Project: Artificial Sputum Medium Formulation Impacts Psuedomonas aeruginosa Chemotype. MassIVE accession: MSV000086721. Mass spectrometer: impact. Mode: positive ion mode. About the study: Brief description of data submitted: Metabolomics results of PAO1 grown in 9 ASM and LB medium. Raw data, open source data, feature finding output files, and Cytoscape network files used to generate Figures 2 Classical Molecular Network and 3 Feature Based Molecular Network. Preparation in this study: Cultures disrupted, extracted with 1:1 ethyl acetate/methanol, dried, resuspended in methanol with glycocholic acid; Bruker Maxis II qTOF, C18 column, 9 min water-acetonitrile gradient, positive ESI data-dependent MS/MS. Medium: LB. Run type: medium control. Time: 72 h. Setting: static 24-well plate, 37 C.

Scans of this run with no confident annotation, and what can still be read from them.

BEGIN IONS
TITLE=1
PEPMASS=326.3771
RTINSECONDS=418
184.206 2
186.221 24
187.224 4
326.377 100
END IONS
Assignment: [M]+ of C22H48N; probably Didecyl-dimethylammonium, CCCCCCCCCC[N+](C)(C)CCCCCCCCCC or a near isomer. Likely class: Organonitrogen compounds.
Annotated peaks: m/z 184.206 C12H26N+ | m/z 186.221 C12H28N+ | m/z 326.377 C22H48N+ precursor
Possible structures for C22H48N [M]+ (probability): 0.81 Didecyl-dimethylammonium, CCCCCCCCCC[N+](C)(C)CCCCCCCCCC | 0.19 not listed

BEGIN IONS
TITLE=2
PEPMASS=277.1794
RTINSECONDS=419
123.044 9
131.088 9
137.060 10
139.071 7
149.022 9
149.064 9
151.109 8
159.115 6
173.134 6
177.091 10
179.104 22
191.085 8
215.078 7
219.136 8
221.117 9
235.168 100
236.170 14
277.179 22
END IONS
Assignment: C17H25O3+; most likely C17H24O3 as [M+H]+. No structure assigned.
Annotated peaks: m/z 123.044 C7H7O2+ | m/z 137.060 C8H9O2+ | m/z 149.022 C8H5O3+ | m/z 177.091 C11H13O2+ | m/z 219.136 C14H19O2+ | m/z 221.117 C13H17O3+ | m/z 235.168 C15H23O2+ | m/z 277.179 C17H25O3+ precursor

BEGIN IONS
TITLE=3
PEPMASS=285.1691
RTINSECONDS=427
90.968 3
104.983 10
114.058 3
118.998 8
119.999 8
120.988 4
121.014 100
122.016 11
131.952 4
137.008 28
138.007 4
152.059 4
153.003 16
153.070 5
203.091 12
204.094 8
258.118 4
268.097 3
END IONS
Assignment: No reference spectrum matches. Candidate ion formulas, none certain: C15H25O5+ (37% of fragment height).

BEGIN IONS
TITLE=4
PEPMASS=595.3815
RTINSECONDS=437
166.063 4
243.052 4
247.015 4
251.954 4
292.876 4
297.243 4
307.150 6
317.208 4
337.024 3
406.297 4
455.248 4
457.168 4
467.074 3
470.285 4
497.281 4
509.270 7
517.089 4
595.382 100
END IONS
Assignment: Ion formula probably C31H56NaO9+. Another ion of the same compound would help confirm this.

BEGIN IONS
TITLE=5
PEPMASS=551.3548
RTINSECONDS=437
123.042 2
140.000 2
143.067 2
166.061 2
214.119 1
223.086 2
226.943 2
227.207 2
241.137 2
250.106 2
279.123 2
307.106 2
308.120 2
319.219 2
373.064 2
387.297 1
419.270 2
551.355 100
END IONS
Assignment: Ion formula probably C29H52NaO8+. Another ion of the same compound would help confirm this.

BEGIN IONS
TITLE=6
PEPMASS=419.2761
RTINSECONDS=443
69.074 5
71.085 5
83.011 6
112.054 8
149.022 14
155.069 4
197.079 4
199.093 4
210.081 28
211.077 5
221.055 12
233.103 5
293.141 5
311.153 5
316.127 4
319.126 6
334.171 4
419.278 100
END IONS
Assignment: Ion formula probably C23H40NaO5+.

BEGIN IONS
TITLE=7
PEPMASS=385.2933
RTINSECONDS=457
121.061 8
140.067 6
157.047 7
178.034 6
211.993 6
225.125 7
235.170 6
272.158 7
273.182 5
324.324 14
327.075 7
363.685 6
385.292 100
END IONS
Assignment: Ion formula probably C22H41O5+. This scan alone may not settle the call.

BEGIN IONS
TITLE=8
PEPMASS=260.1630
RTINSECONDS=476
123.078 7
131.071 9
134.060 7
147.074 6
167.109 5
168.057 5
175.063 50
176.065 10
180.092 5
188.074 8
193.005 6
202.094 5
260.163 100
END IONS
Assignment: C16H22NO2+; most likely C16H21NO2 as [M+H]+. No structure assigned.
Annotated peaks: m/z 134.060 C8H8NO+ | m/z 260.163 C16H22NO2+ precursor
Possible structures for C16H21NO2 [M+H]+ (probability): 0.31 2-heptyl-3-hydroxy-4(1H)-Quinolone, CCCCCCCc1nc2ccccc2c(O)c1O | 0.69 not listed
